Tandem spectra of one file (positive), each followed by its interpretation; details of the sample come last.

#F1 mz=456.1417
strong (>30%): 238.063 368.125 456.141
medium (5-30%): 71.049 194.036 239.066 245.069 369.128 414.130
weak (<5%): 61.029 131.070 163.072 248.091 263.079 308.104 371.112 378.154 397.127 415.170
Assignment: Neutral losses: C2H2O to 414.130. Low-mass fragments fit 71.049 C4H7O+. No formula scored well. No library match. Elutes at 207 s.

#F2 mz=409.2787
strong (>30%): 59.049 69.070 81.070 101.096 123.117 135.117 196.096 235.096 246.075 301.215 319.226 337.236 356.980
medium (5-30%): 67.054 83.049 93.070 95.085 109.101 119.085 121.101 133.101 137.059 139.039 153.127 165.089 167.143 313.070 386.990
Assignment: Low-mass fragments fit 153.127 C10H17O+, 139.039 C7H7O3+, 135.117 C10H15+, 133.101 C10H13+, 123.117 C9H15+, 121.101 C9H13+, 119.085 C9H11+, 109.101 C8H13+, 101.096 C6H13O+, 95.085 C7H11+, 93.070 C7H9+, 83.049 C5H7O+, 81.070 C6H9+, 69.070 C5H9+, 67.054 C5H7+, 59.049 C3H7O+. No formula scored well. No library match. Elutes at 209 s.

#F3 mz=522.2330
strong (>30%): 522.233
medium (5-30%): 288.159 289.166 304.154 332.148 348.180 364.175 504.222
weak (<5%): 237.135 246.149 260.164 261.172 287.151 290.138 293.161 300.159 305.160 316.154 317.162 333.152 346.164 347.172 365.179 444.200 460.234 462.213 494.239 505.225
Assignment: Neutral losses: H2O to 504.222. Tentative formulas, best first: C26H36NO10+ (97% of fragment height). If C26H36NO10+: main product ions: 504.222 C26H34NO9+, 460.234 C25H34NO7+, 444.200 C24H30NO7+, 364.175 C19H26NO6+, 348.180 C19H26NO5+, 346.164 C19H24NO5+, 332.148 C18H22NO5+, 316.154 C18H22NO4+, 305.160 C14H25O7+, 304.154 C17H22NO4+, 300.159 C18H22NO3+, 290.138 C16H20NO4+, 288.159 C17H22NO3+, 260.164 C16H22NO2+, 246.149 C15H20NO2+. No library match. Elutes at 204 s.

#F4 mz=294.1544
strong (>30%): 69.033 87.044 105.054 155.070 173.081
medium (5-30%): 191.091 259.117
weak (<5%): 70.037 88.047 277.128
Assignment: [M+NH4]+ of C12H20O7, probably 3R-[3R-(3R-Hydroxybutyryloxy)-butyryloxy)buteric acid, CC(O)CC(=O)OC(C)CC(=O)OC(C)CC(=O)O. Elutes at 200 s.
Peak assignments: 69.033 C4H5O+; 87.044 C4H7O2+; 105.054 C4H9O3+; 155.070 C8H11O3+; 173.081 C8H13O4+; 191.091 C8H15O5+; 259.117 C12H19O6+
Candidates for C12H20O7 [M+NH4]+, with the chance of each: 71% 3R-[3R-(3R-Hydroxybutyryloxy)-butyryloxy)buteric acid, CC(O)CC(=O)OC(C)CC(=O)OC(C)CC(=O)O; 4% 2-[3-(4-hydroxybutanoyloxy)butanoyloxy]butanoic acid, CCC(OC(=O)CC(C)OC(=O)CCCO)C(=O)O; 25% something else

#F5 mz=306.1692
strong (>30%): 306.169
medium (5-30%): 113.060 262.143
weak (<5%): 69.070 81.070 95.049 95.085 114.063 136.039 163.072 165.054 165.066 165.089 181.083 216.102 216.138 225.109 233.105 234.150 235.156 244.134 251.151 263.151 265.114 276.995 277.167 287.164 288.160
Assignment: Ion C17H24NO4+, likely [M+H]+ of C17H23NO4; structure open. Elutes at 143 s.
Peak assignments: 69.070 C5H9+; 81.070 C6H9+; 95.049 C6H7O+; 95.085 C7H11+; 113.060 C6H9O2+; 136.039 C7H6NO2+; 165.054 C9H9O3+; 216.102 C13H14NO2+; 216.138 C14H18NO+; 233.105 C13H15NO3+•; 235.156 C14H21NO2+•; 244.134 C15H18NO2+; 251.151 C14H21NO3+•; 262.143 C15H20NO3+; 263.151 C15H21NO3+•; 277.167 C16H23NO3+•; 288.160 C17H22NO3+; 306.169 C17H24NO4+ (precursor)

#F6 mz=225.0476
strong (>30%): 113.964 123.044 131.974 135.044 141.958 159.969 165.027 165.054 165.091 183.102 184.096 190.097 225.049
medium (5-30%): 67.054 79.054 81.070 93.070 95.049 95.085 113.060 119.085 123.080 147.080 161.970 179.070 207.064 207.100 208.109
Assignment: Neutral losses: C2H4O2 to 165.027. No formula scored well. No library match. Elutes at 38 s.

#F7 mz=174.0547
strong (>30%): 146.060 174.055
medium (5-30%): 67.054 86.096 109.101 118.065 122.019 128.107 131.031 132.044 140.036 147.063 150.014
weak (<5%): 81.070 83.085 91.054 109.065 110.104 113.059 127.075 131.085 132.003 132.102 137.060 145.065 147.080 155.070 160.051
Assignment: Tentative composition C10H8NO2+. The call may need more than this one scan. Elutes at 184 s.
Peak assignments: 118.065 C8H8N+; 132.044 C8H6NO+; 146.060 C9H8NO+; 174.055 C10H8NO2+ (precursor)
Candidates for C10H9NO3 [M+H-H2O]+, with the chance of each: 31% (2-oxo-2,3-dihydro-1H-indol-3-yl)acetic acid, O=C(O)CC1C(O)=Nc2ccccc21; 69% something else

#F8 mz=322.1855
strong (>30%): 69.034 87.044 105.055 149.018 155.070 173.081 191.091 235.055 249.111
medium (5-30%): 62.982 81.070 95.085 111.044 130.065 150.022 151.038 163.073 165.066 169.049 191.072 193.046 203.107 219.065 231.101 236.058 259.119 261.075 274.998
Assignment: Tentative composition C14H28NO7+. This ion alone may not settle the call. Elutes at 200 s.

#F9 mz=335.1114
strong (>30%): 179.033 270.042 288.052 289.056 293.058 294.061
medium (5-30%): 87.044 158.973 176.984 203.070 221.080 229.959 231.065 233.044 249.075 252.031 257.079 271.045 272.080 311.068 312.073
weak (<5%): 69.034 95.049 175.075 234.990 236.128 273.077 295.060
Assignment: Likely calcium adduct ion: CaC12H22N3O4Na+. Elutes at 125 s.

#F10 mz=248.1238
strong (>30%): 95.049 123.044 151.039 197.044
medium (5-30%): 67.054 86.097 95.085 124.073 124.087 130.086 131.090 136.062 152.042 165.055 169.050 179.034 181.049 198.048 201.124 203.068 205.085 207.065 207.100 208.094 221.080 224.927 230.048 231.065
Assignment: Low-mass fragments fit 136.062 C5H6N5+, 130.086 C6H12NO2+, 124.087 C6H10N3+, 123.044 C7H7O2+, 95.085 C7H11+, 95.049 C6H7O+, 86.097 C5H12N+, 67.054 C5H7+. No formula scored well. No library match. Elutes at 35 s.

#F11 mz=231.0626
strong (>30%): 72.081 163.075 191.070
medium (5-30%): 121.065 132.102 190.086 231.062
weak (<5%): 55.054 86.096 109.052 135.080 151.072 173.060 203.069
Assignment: Tentative composition C11H12NaO4+. Likely class: Cinnamic acids and derivatives. Elutes at 66 s.
Peak assignments: 55.054 C4H7+; 121.065 C8H9O+; 163.075 C10H11O2+; 191.070 C11H11O3+; 231.062 C11H12NaO4+ (precursor)

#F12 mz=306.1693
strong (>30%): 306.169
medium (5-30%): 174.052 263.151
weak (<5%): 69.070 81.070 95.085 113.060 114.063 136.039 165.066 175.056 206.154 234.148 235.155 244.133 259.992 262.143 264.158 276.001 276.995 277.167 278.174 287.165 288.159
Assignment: Neutral losses: H2O to 288.159. Low-mass fragments fit 113.060 C6H9O2+. No formula scored well. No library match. Elutes at 120 s.

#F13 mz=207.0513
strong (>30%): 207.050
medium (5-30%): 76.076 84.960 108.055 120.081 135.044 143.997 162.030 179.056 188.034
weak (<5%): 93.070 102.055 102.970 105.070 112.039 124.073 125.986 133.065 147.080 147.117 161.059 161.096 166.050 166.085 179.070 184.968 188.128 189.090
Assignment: Tentative composition C8H7N4O3+. This ion alone may not settle the call. Elutes at 34 s.

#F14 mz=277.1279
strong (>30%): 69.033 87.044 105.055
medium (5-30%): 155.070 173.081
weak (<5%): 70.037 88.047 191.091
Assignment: [M+H]+ of C12H20O7, probably 3R-[3R-(3R-Hydroxybutyryloxy)-butyryloxy)buteric acid, CC(O)CC(=O)OC(C)CC(=O)OC(C)CC(=O)O. Likely class: Carboxylic acids and derivatives. Elutes at 200 s.
Peak assignments: 69.033 C4H5O+; 87.044 C4H7O2+; 105.055 C4H9O3+; 155.070 C8H11O3+; 173.081 C8H13O4+; 191.091 C8H15O5+
Candidates for C12H20O7 [M+H]+, with the chance of each: 76% 3R-[3R-(3R-Hydroxybutyryloxy)-butyryloxy)buteric acid, CC(O)CC(=O)OC(C)CC(=O)OC(C)CC(=O)O; 24% something else

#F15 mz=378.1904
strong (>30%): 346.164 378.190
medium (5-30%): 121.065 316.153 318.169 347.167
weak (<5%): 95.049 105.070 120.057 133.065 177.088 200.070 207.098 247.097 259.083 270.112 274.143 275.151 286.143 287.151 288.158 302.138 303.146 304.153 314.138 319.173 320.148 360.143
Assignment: Ion C20H28NO6+, likely [M+H]+ of C20H27NO6; structure open. Elutes at 190 s.
Peak assignments: 95.049 C6H7O+; 121.065 C8H9O+; 302.138 C17H20NO4+; 304.153 C17H22NO4+; 316.153 C18H22NO4+; 318.169 C18H24NO4+; 346.164 C19H24NO5+; 378.190 C20H28NO6+ (precursor)

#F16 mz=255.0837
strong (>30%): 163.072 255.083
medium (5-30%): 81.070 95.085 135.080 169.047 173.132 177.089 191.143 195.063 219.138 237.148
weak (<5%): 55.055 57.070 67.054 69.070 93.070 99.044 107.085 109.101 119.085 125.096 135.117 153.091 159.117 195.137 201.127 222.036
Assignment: Tentative composition C10H16NaO6+. This ion alone may not settle the call. Elutes at 205 s.
Peak assignments: 57.070 C4H9+; 69.070 C5H9+; 81.070 C6H9+; 93.070 C7H9+; 95.085 C7H11+; 99.044 C5H7O2+; 107.085 C8H11+; 109.101 C8H13+; 125.096 C8H13O+; 135.080 C9H11O+; 163.072 C8H12NaO2+; 169.047 C6H10NaO4+; 177.089 C9H14NaO2+; 195.063 C8H12NaO4+; 255.083 C10H16NaO6+ (precursor)

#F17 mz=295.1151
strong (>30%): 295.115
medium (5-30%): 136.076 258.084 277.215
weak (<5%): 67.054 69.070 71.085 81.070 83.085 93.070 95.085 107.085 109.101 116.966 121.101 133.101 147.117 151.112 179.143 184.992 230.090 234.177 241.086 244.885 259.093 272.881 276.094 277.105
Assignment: Tentative composition C13H20NaO6+. This ion alone may not settle the call. Elutes at 106 s.

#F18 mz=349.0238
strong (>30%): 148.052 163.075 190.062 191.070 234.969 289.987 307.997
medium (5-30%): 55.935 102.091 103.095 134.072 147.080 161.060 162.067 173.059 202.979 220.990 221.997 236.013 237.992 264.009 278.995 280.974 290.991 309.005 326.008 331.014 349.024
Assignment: Likely calcium adduct ion: CaC11H16NO7Cl+. Elutes at 59 s.

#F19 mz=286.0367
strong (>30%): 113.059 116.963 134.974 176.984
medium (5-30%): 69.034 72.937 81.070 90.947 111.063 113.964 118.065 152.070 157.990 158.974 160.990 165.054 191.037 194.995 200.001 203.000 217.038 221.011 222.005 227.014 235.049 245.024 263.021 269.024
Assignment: Low-mass fragments fit 118.065 C8H8N+, 113.059 C6H9O2+, 81.070 C6H9+, 69.034 C4H5O+. No formula scored well. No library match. Elutes at 98 s.

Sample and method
Species: Alternaria
Mass spectrometer: Q Exactive
Sample: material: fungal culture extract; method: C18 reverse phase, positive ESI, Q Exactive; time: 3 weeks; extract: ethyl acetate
Title: Chemical and Genetic Fungal Diversity
Keywords: LCMS, ALTERNARIA
Accession: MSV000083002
